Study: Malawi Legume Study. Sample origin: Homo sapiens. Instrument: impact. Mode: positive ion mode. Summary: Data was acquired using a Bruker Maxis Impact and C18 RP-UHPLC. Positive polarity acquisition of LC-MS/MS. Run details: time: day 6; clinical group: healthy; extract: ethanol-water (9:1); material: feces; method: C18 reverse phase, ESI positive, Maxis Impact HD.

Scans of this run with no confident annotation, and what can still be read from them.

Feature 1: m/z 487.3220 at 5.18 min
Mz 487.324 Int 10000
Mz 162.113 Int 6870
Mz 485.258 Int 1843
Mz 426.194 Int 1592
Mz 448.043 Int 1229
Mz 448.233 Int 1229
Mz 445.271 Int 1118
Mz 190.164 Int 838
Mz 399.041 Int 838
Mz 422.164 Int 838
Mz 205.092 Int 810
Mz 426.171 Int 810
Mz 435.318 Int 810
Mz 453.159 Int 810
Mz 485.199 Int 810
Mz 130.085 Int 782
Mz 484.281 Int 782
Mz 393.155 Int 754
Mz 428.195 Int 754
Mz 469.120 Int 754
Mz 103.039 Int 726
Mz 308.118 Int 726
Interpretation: By mass alone: 162.113 C7H16NO3+, 103.039 C4H7O3+.

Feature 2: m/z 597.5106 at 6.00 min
Mz 281.247 Int 10000 [C18H33O2+]
Mz 263.236 Int 5688 [C18H31O+]
Mz 264.238 Int 2391
Mz 245.224 Int 1862
Mz 303.166 Int 1731
Mz 301.153 Int 1543
Mz 304.175 Int 1154
Mz 302.158 Int 1143
Mz 282.250 Int 1131
Mz 97.103 Int 1025
Mz 147.120 Int 1001
Mz 180.100 Int 989
Mz 139.146 Int 966
Mz 179.147 Int 942
Mz 183.135 Int 942
Mz 225.188 Int 895
Mz 309.243 Int 895 [C19H33O3+]
Mz 163.145 Int 883
Mz 199.171 Int 848
Mz 594.322 Int 825
Mz 111.081 Int 801 [C7H11O+]
Mz 194.163 Int 778
Interpretation: Ion formula C36H69O6+; adduct and structure open. A better scan would help confirm this.

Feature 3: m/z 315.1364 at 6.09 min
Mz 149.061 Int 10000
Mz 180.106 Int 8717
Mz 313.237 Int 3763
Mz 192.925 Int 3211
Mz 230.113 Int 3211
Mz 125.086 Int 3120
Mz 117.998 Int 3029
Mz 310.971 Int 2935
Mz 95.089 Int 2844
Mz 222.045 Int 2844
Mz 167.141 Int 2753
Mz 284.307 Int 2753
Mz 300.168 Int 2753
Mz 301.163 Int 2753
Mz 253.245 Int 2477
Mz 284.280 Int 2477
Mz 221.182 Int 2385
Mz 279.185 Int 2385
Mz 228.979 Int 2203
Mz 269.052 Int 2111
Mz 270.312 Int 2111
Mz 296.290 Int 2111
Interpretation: Unassigned.

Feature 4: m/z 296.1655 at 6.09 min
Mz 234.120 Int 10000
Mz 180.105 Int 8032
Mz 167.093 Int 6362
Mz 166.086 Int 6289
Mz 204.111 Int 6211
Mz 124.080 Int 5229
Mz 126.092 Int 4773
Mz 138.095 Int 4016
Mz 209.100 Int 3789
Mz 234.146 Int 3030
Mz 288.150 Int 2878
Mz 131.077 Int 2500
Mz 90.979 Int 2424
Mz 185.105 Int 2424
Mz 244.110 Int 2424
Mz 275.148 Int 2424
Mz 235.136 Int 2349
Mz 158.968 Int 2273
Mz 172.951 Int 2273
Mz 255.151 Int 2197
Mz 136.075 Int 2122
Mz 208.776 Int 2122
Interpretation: By mass alone: 126.092 C7H12NO+.

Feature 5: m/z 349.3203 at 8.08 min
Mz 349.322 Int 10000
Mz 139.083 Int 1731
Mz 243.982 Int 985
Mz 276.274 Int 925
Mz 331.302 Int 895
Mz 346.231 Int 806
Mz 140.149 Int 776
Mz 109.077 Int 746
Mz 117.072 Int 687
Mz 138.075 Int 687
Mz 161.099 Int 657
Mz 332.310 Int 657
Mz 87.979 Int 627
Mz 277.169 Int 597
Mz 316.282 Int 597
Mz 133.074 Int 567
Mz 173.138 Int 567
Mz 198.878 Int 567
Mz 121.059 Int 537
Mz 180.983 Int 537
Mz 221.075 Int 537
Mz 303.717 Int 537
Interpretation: Tentative composition C22H41N2O+. A better scan would help confirm this.
